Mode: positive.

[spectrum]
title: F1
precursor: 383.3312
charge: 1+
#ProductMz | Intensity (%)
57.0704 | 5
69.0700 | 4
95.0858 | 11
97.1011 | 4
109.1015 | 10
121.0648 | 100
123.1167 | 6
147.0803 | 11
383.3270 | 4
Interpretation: Ion formula probably C27H43O+. This scan alone may not settle the call. (p = 0.89). RT 576 s.
Assigned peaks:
383.3270 = C27H43O+ (precursor)
147.0803 = C10H11O+
123.1167 = C9H15+
121.0648 = C8H9O+
109.1015 = C8H13+
97.1011 = C7H13+
95.0858 = C7H11+
69.0700 = C5H9+
57.0704 = C4H9+

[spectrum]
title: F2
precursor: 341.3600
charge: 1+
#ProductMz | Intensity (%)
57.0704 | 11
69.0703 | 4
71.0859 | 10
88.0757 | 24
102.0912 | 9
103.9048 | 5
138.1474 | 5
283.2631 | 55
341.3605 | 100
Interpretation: Ion formula probably C22H46NO+. What was isolated is the M+1 isotope of that ion. RT 572 s.

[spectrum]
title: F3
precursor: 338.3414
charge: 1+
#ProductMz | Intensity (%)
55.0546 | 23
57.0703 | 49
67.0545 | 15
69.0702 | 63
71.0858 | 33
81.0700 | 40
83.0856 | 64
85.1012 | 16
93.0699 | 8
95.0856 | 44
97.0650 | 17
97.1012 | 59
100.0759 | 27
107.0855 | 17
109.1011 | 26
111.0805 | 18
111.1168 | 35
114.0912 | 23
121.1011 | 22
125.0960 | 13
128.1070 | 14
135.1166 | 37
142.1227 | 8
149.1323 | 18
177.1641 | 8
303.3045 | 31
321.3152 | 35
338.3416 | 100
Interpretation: Likely formula C22H43NO ([M+H]+, ion C22H44NO+). Class: Fatty Acyls. (p = 0.94). RT 575 s.
Assigned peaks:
338.3416 = C22H44NO+ (precursor)
321.3152 = C22H41O+ loss of NH3
303.3045 = C22H39+ loss of H2O + NH3
177.1641 = C13H21+ loss of C9H23NO
149.1323 = C11H17+ loss of C11H27NO
142.1227 = C8H16NO+ loss of C14H28
135.1166 = C10H15+
128.1070 = C7H14NO+
125.0960 = C8H13O+
121.1011 = C9H13+
114.0912 = C6H12NO+
111.1168 = C8H15+
111.0805 = C7H11O+
109.1011 = C8H13+
107.0855 = C8H11+
100.0759 = C5H10NO+
97.1012 = C7H13+
97.0650 = C6H9O+
95.0856 = C7H11+
93.0699 = C7H9+
85.1012 = C6H13+
83.0856 = C6H11+
81.0700 = C6H9+
71.0858 = C5H11+
69.0702 = C5H9+
67.0545 = C5H7+
57.0703 = C4H9+
55.0546 = C4H7+

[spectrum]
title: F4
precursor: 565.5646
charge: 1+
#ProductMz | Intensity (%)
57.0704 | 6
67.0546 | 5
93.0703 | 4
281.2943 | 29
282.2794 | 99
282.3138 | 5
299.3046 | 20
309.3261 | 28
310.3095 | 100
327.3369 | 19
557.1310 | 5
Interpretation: Likely N-[2-(hexadecanoylamino)ethyl]octadecanamide, CCCCCCCCCCCCCCCCCC(=O)NCCNC(=O)CCCCCCCCCCCCCCC or a close isomer (C36H72N2O2, [M+H]+). Class: Fatty Acyls. (p = 0.73). RT 574 s.
Candidates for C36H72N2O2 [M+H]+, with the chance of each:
N-[2-(hexadecanoylamino)ethyl]octadecanamide, CCCCCCCCCCCCCCCCCC(=O)NCCNC(=O)CCCCCCCCCCCCCCC (73%)
not listed (27%)
Assigned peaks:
327.3369 = C20H43N2O+
310.3095 = C20H40NO+
309.3261 = C20H41N2+
299.3046 = C18H39N2O+
282.2794 = C18H36NO+
281.2943 = C18H37N2+
93.0703 = C7H9+
67.0546 = C5H7+
57.0704 = C4H9+

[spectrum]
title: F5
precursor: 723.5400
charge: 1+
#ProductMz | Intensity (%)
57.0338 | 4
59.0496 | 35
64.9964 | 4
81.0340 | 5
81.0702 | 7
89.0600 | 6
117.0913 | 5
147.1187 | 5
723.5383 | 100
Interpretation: Ranked ion formulas (unconfirmed): C42H75O9+ 0.81. If right, neutral C42H74O9, [M+H]+. Under C42H75O9+: fragments: 117.0913 C6H13O2+, 81.0702 C6H9+, 81.0340 C5H5O+, 59.0496 C3H7O+, 57.0338 C3H5O+. RT 572 s.

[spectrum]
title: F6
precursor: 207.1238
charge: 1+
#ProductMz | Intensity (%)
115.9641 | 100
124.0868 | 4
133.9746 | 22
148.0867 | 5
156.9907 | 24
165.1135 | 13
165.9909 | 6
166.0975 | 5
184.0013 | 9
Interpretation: Ion formula C10H15N4O+; adduct and structure open. Another ion of the same compound would help confirm this. Much of the strong signal is not assigned to this ion. RT 576 s.

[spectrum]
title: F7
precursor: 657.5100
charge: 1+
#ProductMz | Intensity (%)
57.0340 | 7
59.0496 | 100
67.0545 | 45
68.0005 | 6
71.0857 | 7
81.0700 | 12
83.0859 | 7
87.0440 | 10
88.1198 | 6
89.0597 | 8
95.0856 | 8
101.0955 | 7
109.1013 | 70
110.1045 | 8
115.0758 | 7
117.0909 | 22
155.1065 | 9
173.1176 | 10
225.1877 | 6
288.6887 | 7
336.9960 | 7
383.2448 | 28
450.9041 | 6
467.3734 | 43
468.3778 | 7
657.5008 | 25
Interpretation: By mass alone: 173.1176 C9H17O3+, 155.1065 C9H15O2+, 117.0909 C6H13O2+, 115.0758 C6H11O2+, 109.1013 C8H13+, 95.0856 C7H11+, 89.0597 C4H9O2+, 87.0440 C4H7O2+, 83.0859 C6H11+, 81.0700 C6H9+, 71.0857 C5H11+, 67.0545 C5H7+, 59.0496 C3H7O+, 57.0340 C3H5O+. Ranked ion formulas (unconfirmed): C41H69O6+ 0.22. RT 573 s.

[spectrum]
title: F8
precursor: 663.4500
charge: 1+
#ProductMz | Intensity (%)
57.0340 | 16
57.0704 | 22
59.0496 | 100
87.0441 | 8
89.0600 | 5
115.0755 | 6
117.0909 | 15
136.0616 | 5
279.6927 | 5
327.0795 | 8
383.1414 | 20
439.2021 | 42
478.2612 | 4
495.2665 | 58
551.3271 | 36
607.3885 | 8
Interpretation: By mass alone: 136.0616 C5H6N5+, 117.0909 C6H13O2+, 115.0755 C6H11O2+, 89.0600 C4H9O2+, 87.0441 C4H7O2+, 59.0496 C3H7O+, 57.0704 C4H9+, 57.0340 C3H5O+. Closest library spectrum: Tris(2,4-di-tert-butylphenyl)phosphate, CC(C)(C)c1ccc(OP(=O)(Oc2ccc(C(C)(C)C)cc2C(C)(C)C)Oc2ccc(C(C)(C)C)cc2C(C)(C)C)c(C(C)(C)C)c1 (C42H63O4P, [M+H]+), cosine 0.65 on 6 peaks; too weak to name it. RT 573 s.

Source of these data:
Source: Mus musculus
MS platform: Q Exactive
Preparation in this study: Serum extracted with methanol-water (4:1), with sulfonamide internal standards; reverse-phase C18 LC, Q Exactive, positive electrospray.
Sample: method: C18 reverse phase, positive mode, Q Exactive; material: serum; strain: C57BL/6N; treatment: sleep deprivation; extract: methanol-water (4:1)
Study: ONR Primary - plasma
